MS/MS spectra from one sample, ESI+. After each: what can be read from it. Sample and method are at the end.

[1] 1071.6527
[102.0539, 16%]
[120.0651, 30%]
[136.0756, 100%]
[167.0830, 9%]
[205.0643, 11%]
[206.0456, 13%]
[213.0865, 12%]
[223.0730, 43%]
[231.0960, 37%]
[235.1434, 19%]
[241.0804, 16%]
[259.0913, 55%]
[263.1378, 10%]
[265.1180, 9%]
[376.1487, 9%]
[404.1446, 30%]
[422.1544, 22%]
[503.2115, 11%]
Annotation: Fragments with one fitting formula: 120.0651 C4H10NO3+, 102.0539 C4H8NO2+. Observed at 4.7 min.

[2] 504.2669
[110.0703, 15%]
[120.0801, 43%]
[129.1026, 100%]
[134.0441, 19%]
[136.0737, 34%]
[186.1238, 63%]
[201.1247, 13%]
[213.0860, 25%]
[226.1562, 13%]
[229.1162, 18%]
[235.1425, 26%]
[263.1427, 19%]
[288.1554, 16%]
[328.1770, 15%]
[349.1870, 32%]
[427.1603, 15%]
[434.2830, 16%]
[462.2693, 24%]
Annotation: Fragments with one fitting formula: 129.1026 C6H13N2O+. Observed at 4.4 min.

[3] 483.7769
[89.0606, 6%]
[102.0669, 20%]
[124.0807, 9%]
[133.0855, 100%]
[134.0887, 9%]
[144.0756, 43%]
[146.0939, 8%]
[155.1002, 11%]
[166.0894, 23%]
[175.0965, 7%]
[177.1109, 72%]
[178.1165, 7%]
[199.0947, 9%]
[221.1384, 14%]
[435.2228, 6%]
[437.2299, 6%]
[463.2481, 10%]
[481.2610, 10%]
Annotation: Fragments with one fitting formula: 89.0606 C4H9O2+. Observed at 4.7 min.

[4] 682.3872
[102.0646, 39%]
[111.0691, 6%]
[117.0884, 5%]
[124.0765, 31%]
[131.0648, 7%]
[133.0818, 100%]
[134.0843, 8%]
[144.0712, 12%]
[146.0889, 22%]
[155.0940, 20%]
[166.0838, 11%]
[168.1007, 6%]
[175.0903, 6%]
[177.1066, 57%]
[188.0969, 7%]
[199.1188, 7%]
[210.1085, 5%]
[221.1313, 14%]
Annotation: Fragments with one fitting formula: 124.0765 C7H10NO+, 102.0646 C3H8N3O+. Observed at 5.7 min.

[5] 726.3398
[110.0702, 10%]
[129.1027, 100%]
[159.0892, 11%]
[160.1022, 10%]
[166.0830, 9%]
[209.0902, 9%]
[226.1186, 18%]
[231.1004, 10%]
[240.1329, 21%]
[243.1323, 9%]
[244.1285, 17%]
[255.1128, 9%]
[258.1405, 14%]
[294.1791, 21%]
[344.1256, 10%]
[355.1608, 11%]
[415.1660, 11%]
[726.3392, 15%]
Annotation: Fragments with one fitting formula: 129.1027 C6H13N2O+. Observed at 4.3 min.

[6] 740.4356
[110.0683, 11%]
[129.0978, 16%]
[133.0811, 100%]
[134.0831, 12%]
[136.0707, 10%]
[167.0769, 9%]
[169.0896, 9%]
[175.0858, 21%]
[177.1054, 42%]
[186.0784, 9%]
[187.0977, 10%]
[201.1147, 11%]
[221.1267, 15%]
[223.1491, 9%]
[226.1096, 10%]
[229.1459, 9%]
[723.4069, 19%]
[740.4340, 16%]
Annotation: Mass differences fit NH3 to 723.4069. Observed at 4.3 min.

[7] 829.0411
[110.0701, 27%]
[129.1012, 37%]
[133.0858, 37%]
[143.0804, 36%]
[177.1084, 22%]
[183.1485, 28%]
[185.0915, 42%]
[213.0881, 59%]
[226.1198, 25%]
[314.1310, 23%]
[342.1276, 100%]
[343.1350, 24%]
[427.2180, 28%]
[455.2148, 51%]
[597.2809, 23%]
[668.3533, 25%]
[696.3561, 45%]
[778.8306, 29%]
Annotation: No annotation. Observed at 4.5 min.

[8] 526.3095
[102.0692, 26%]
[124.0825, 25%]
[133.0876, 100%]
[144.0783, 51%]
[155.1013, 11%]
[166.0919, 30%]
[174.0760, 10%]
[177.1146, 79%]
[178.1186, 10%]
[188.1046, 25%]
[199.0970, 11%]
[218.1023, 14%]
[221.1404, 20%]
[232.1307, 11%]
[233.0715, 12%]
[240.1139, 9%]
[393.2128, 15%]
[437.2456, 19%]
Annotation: A weak lead: LPS 18:0, C24H48NO9P, [M+H]+. The call may need more than this one scan. Observed at 5.4 min.
Annotated peaks: 174.0760 C7H12NO4+; 199.0970 C10H15O4+; 218.1023 C9H16NO5+; 437.2456 C24H38O5P+ (loss of H11NO4)

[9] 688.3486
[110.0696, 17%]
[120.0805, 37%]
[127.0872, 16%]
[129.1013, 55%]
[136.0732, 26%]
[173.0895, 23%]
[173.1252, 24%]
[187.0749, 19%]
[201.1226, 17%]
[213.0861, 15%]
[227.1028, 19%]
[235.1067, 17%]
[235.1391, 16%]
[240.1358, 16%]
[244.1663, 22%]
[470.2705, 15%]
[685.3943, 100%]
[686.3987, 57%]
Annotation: Fragments with one fitting formula: 127.0872 C6H11N2O+, 120.0805 C8H10N+. Observed at 4.7 min.

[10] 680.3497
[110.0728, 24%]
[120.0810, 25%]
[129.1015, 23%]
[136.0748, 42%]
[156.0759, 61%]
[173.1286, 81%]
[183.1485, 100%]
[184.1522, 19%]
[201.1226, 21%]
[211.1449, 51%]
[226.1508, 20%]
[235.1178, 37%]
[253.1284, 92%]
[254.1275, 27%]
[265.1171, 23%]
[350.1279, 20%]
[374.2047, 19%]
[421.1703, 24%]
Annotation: Fragments with one fitting formula: 120.0810 C8H10N+. Observed at 4.4 min.

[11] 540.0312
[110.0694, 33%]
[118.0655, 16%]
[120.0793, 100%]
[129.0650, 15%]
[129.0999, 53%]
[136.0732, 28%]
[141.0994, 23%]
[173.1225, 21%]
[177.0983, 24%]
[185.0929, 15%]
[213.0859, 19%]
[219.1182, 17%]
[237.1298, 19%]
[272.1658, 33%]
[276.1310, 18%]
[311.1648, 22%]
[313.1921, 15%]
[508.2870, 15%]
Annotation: Fragments with one fitting formula: 118.0655 C8H8N+. Observed at 4.3 min.

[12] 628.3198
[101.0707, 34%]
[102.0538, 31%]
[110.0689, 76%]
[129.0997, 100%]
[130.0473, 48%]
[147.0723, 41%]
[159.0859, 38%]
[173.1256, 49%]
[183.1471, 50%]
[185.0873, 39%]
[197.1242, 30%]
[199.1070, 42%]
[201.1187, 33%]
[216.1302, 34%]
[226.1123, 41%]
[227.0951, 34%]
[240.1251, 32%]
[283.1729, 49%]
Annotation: Fragments with one fitting formula: 102.0538 C4H8NO2+, 101.0707 C4H9N2O+. Observed at 4.2 min.

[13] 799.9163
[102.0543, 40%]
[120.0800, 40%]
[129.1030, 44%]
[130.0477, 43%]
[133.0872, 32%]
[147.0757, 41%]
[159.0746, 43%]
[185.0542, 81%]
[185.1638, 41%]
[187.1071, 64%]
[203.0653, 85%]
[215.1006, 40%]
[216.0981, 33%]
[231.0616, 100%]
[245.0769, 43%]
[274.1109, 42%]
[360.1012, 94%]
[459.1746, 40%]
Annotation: Fragments with one fitting formula: 129.1030 C6H13N2O+, 102.0543 C4H8NO2+. Observed at 4.0 min.

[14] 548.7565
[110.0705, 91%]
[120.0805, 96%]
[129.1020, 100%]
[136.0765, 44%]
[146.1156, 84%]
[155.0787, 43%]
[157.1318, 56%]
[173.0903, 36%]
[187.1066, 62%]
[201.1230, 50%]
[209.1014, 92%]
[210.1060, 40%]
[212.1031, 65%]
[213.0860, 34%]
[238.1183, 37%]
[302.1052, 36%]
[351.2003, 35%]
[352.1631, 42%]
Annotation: Fragments with one fitting formula: 136.0765 C8H10NO+, 120.0805 C8H10N+. Observed at 4.1 min.

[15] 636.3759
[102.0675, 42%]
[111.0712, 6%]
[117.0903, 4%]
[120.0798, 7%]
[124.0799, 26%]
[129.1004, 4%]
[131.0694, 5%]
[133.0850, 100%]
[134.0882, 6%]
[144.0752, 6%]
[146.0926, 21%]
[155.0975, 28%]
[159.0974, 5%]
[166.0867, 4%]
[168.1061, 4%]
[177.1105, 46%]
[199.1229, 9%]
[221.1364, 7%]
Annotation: Tentative composition C27H58NO15+. The call may need more than this one scan. Observed at 5.7 min.
Annotated peaks: 131.0694 C6H11O3+; 133.0850 C6H13O3+; 166.0867 C9H12NO2+; 177.1105 C8H17O4+; 221.1364 C10H21O5+
Structure candidates for C27H54O15 [M+NH4]+, most likely first: O=C(O)CCOCCOCCOCCOCCOCCOCCOCCOCCOCCOCCOCCOCCO: 0.07; COC(=O)COCCOCCOCCOCCOCCOCCOCCOCCOCCOCCOCCOCCO: 0.07; something else: 0.86

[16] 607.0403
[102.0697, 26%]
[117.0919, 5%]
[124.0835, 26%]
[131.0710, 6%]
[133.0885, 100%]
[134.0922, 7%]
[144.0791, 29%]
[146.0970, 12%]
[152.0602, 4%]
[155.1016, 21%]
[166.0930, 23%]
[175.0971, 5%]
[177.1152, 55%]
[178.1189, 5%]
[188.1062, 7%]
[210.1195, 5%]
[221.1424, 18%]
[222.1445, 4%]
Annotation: Fragments with one fitting formula: 146.0970 C10H12N+, 117.0919 C6H13O2+. Observed at 5.6 min.

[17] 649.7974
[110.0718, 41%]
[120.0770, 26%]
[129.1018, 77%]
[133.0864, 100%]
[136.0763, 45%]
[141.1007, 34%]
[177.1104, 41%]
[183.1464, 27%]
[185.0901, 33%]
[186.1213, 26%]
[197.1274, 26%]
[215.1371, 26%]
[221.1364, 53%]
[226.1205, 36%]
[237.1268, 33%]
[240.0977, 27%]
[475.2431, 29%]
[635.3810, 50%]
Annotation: Fragments with one fitting formula: 136.0763 C8H10NO+. Observed at 4.0 min.

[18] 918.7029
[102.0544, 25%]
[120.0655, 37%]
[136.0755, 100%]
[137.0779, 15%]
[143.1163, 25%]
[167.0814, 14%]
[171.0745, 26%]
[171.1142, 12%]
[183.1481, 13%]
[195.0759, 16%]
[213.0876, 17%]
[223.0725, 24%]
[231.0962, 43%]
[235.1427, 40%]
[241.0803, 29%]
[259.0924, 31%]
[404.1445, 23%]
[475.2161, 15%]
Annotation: Fragments with one fitting formula: 120.0655 C4H10NO3+, 102.0544 C4H8NO2+. Observed at 4.7 min.

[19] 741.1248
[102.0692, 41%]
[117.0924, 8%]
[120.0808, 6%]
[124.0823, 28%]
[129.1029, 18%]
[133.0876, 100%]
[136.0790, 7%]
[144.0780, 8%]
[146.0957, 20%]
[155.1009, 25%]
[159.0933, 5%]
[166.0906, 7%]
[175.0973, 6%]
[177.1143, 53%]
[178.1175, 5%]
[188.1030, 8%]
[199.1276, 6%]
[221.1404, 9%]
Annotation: Fragments with one fitting formula: 129.1029 C6H13N2O+, 120.0808 C8H10N+. Observed at 5.8 min.

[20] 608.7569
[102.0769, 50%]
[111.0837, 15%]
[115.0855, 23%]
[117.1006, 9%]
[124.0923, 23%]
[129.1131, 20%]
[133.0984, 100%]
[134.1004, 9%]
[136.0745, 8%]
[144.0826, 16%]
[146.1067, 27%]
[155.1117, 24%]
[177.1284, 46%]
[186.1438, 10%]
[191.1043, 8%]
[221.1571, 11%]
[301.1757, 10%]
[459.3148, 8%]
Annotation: Fragments with one fitting formula: 117.1006 C5H13N2O+, 115.0855 C5H11N2O+. Observed at 5.6 min.

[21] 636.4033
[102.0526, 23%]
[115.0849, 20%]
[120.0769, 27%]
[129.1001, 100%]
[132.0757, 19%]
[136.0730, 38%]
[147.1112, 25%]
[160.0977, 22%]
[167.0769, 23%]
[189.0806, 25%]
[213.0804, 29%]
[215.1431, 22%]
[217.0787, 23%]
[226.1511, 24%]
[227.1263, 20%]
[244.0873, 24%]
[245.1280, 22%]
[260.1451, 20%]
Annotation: Fragments with one fitting formula: 147.1112 C6H15N2O2+, 115.0849 C5H11N2O+. Observed at 4.7 min.

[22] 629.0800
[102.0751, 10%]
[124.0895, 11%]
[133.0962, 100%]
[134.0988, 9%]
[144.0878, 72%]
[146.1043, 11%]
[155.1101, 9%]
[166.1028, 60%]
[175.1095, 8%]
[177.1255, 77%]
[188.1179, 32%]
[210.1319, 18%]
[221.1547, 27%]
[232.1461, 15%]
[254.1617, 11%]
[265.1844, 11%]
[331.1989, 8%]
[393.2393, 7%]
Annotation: Fragments with one fitting formula: 133.0962 C5H13N2O2+. Observed at 5.6 min.

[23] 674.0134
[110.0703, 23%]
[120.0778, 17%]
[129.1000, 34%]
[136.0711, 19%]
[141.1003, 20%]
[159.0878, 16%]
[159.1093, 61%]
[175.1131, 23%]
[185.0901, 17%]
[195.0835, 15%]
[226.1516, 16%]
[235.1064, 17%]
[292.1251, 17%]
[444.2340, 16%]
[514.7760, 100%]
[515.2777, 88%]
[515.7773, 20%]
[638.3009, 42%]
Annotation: Unassigned. Observed at 4.2 min.

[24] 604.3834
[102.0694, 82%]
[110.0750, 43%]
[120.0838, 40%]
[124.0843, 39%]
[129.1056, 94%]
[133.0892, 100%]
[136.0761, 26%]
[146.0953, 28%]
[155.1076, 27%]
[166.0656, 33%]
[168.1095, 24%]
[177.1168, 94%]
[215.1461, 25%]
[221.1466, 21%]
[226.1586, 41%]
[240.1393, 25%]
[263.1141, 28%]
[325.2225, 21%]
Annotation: Fragments with one fitting formula: 155.1076 C9H15O2+, 136.0761 C8H10NO+. Observed at 5.1 min.

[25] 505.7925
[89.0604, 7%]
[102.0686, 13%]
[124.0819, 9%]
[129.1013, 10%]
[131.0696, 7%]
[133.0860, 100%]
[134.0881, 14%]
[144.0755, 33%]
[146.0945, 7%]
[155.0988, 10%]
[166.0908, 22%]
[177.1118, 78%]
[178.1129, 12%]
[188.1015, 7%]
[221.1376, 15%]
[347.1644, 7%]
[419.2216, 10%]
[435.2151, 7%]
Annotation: Fragments with one fitting formula: 144.0755 C5H10N3O2+, 89.0604 C4H9O2+. Observed at 4.8 min.

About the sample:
Organism: Homo sapiens
Acquired on: maXis
Method: aqueous extract, maXis
Material: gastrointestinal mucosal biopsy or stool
Data set: Human dataset
